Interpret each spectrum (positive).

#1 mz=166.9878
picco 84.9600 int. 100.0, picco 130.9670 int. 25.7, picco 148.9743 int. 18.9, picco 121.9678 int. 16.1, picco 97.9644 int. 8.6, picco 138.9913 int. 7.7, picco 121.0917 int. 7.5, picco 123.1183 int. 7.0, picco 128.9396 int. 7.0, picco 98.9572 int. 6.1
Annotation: Reads as inorganic or metal-containing ion. tR 1.9 min.

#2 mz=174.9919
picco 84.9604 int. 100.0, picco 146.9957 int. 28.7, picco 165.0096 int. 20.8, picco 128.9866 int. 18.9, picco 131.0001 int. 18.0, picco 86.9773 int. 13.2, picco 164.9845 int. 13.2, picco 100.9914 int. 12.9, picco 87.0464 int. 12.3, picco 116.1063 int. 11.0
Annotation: Likely calcium adduct ion: CaC4H7O5+. This scan alone may not settle the call. tR 2.1 min.

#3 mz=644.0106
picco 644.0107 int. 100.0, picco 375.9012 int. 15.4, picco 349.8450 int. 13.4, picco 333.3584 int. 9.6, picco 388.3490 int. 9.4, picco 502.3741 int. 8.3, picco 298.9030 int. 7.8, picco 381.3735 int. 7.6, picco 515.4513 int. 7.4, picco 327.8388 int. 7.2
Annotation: Reads as inorganic or metal-containing ion. tR 2.0 min.

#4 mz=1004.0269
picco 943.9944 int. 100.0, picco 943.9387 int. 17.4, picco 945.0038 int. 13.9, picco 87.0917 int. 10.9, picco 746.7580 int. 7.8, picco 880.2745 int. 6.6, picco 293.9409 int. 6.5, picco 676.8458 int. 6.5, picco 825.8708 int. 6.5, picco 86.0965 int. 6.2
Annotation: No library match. No confident formula. Fragments with one fitting formula: 87.0917 C4H11N2+, 86.0965 C5H12N+. tR 2.1 min.

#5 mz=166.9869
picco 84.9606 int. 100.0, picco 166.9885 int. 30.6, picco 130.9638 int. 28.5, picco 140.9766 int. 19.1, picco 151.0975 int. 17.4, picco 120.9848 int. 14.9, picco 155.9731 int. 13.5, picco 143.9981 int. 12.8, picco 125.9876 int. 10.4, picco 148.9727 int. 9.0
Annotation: Reads as inorganic or metal-containing ion. tR 2.0 min.

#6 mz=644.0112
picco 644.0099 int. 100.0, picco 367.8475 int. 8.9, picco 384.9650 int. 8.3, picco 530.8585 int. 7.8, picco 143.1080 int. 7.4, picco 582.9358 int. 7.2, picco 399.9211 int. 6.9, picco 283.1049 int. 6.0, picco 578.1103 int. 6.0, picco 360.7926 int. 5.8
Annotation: Reads as inorganic or metal-containing ion. tR 2.0 min.

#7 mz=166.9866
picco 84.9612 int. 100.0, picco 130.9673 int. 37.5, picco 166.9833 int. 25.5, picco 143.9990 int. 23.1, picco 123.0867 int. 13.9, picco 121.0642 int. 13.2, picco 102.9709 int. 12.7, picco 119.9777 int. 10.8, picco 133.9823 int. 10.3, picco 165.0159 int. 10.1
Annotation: Reads as inorganic or metal-containing ion. tR 2.1 min.

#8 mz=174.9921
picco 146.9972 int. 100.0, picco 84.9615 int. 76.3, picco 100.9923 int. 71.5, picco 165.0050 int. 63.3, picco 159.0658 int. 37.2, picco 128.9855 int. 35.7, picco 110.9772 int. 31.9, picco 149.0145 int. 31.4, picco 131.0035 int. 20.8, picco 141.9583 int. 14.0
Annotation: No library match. No confident formula. Mass differences fit CO to 146.9972, CO2 to 131.0035, CH2O2 + H2O to 110.9772, C2H2O3 to 100.9923. tR 2.0 min.

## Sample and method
Organism: Mus musculus
Instrument: maXis 4G
Sample: setting: germ-free; material: portal vein blood plasma; extract: methanol; dose: undiluted
Data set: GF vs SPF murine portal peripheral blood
